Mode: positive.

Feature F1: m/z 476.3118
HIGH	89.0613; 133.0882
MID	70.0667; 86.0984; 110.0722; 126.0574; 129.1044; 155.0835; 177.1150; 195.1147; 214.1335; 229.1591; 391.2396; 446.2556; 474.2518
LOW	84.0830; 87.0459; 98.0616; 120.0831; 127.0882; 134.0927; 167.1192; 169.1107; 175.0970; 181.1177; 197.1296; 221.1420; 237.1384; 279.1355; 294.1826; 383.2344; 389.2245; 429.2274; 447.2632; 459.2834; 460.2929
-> Best ion formula, uncertain: C20H46NO11+. This scan alone may not settle the call. RT = 3.3 min.
Peaks: 87.0459 C4H7O2+ | 89.0613 C4H9O2+ | 133.0882 C6H13O3+ | 175.0970 C8H15O4+ | 229.1591 C16H21O+ | 459.2834 C20H43O11+ (NH3 lost)

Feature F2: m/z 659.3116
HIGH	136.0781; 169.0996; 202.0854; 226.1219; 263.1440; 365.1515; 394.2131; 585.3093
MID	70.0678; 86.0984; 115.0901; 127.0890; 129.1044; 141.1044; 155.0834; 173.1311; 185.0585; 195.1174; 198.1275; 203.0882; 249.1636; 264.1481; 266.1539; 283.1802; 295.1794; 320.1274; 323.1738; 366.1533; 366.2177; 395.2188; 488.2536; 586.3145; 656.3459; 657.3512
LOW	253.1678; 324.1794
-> Best ion formula, uncertain: C31H43N6O10+. This scan alone may not settle the call. RT = 3.3 min.
Peaks: 86.0984 C5H12N+ | 129.1044 C6H13N2O+ | 141.1044 C7H13N2O+ | 155.0834 C7H11N2O2+ | 169.0996 C8H13N2O2+ | 173.1311 C8H17N2O2+ | 195.1174 C15H15+ | 198.1275 C14H16N+ | 263.1440 C19H19O+ | 365.1515 C21H21N2O4+ | 585.3093 C29H41N6O7+ (C2H2O3 lost)

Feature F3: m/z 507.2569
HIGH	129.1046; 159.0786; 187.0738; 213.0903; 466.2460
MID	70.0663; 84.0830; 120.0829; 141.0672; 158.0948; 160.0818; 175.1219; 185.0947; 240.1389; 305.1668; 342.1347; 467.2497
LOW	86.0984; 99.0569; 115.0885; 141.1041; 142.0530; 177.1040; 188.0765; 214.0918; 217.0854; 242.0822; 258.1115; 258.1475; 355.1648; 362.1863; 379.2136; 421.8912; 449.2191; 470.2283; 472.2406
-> By mass alone: 129.1046 C6H13N2O+, 70.0663 C4H8N+. No formula scored well. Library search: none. RT = 3.3 min

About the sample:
Species: Homo sapiens
Instrument: maXis
Preparation in this study: Saliva extracted with standard methanol extraction; C18 reversed-phase UHPLC, Bruker maXis Impact, positive mode LC-MS/MS, 12 min gradient.
Sample: time: time point 5; material: saliva; extract: methanol
Dataset: SEED - Saliva Metabolomics
